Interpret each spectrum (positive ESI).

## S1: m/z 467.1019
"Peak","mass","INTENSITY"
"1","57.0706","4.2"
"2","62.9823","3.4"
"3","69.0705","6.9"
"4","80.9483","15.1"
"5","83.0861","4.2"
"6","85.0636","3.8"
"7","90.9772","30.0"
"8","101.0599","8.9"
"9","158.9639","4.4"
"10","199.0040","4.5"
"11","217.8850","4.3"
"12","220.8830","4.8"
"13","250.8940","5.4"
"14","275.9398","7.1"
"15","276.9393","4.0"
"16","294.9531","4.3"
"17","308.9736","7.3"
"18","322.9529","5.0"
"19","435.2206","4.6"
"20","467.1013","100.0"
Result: Likely inorganic or metal-containing ion. Estimated probability 0.80. Observed at 77.2 min.

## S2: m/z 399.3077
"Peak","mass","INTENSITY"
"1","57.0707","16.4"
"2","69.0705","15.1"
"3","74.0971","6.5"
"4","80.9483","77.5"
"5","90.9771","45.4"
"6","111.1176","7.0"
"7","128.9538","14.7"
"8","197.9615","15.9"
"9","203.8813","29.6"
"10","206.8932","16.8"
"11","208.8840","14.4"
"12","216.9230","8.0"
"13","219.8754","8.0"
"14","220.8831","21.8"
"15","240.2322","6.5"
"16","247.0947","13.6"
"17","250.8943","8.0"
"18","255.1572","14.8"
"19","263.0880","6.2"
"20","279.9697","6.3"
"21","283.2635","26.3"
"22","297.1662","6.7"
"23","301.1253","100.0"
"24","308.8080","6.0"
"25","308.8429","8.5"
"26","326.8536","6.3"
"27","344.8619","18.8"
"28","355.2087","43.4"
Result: By mass alone: 111.1176 C8H15+, 74.0971 C4H12N+, 69.0705 C5H9+. No formula scored well. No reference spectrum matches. Observed at 77.3 min.

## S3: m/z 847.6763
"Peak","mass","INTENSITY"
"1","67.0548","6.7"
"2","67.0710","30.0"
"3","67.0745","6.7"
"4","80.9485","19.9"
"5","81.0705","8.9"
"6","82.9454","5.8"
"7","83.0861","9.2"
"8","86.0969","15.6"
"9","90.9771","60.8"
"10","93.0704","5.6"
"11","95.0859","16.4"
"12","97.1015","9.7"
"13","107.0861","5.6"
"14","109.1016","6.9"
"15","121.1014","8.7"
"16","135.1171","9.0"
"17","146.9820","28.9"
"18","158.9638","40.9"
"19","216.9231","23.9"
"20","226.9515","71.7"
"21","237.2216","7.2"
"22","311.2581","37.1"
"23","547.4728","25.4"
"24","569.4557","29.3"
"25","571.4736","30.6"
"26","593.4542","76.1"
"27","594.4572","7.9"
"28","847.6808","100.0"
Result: By mass alone: 135.1171 C10H15+, 121.1014 C9H13+, 109.1016 C8H13+, 107.0861 C8H11+, 97.1015 C7H13+, 95.0859 C7H11+, 93.0704 C7H9+, 86.0969 C5H12N+, 83.0861 C6H11+, 81.0705 C6H9+, 67.0548 C5H7+. Often a marker: 86.0969 (leucine or isoleucine immonium); isomers are possible. No formula scored well. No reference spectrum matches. Observed at 77.0 min.

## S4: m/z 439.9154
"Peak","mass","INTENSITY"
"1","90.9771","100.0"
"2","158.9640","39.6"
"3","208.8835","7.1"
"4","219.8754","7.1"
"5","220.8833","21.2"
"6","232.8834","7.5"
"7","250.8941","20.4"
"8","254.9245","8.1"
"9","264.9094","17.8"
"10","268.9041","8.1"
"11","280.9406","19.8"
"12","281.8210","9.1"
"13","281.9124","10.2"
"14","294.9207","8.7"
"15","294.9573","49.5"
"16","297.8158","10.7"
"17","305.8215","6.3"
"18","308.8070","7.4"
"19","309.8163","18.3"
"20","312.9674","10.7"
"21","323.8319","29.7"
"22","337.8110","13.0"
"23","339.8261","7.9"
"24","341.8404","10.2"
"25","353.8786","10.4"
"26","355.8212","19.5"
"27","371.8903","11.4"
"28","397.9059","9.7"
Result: Likely inorganic or metal-containing ion. Estimated probability 0.80. Observed at 77.0 min.

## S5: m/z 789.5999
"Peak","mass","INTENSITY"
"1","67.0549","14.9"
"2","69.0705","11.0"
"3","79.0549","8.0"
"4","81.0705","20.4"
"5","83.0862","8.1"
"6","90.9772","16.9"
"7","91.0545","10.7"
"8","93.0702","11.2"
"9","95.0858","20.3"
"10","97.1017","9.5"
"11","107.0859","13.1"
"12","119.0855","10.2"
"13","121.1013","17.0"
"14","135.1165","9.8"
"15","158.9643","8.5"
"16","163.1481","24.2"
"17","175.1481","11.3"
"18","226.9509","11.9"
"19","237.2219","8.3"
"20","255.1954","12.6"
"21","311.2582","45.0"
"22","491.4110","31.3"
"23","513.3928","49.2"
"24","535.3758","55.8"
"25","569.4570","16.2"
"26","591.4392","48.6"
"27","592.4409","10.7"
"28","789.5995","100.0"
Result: By mass alone: 163.1481 C12H19+, 121.1013 C9H13+, 119.0855 C9H11+, 107.0859 C8H11+, 97.1017 C7H13+, 95.0858 C7H11+, 93.0702 C7H9+, 91.0545 C7H7+, 83.0862 C6H11+, 81.0705 C6H9+, 79.0549 C6H7+, 69.0705 C5H9+, 67.0549 C5H7+. Often a marker: 91.0545 (benzyl or tropylium); isomers are possible. No formula scored well. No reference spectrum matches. Observed at 77.0 min.

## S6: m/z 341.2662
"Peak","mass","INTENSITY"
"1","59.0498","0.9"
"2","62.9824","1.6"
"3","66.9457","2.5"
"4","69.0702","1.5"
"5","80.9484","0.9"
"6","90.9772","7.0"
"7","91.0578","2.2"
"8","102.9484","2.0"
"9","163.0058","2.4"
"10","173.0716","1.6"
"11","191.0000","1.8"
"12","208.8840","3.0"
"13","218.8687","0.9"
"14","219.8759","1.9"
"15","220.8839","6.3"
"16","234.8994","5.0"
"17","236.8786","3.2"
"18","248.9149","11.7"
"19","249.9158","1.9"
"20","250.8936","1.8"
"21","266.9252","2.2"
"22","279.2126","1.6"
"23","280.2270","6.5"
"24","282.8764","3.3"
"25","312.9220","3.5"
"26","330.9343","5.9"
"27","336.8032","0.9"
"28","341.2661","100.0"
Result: By mass alone: 69.0702 C5H9+, 59.0498 C3H7O+. No formula scored well. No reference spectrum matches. Observed at 77.1 min.

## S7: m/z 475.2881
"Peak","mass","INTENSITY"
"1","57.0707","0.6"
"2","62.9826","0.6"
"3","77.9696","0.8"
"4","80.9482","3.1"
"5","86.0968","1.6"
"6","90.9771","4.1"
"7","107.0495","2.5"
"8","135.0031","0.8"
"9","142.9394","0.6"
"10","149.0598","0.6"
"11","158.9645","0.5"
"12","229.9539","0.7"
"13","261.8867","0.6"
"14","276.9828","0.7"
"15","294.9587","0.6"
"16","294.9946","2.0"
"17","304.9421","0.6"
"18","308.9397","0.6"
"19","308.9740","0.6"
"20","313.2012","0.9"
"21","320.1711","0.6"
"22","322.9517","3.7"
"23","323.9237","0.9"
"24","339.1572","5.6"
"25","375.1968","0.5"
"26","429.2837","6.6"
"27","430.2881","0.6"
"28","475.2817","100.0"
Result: Losses from the precursor: CH2O2 to 429.2837. By mass alone: 107.0495 C7H7O+, 86.0968 C5H12N+. Often a marker: 86.0968 (leucine or isoleucine immonium); isomers are possible. No formula scored well. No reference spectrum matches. Observed at 77.1 min.

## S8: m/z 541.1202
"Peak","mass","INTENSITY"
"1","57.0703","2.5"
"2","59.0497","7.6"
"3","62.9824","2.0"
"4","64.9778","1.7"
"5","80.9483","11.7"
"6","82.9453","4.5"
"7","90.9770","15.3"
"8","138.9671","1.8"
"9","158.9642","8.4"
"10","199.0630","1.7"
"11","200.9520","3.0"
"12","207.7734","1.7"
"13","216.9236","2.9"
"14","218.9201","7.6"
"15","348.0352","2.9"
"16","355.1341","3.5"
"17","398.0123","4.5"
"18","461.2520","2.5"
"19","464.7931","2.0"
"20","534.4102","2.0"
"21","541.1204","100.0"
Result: By mass alone: 59.0497 C3H7O+, 57.0703 C4H9+. No formula scored well. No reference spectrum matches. Observed at 77.2 min.

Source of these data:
Organism: Vulcanidas insolatus
Acquired on: Q Exactive
Preparation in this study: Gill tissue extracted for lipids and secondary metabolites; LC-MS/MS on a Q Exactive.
Material: gill tissue
Data set: Bathymodiolus comp
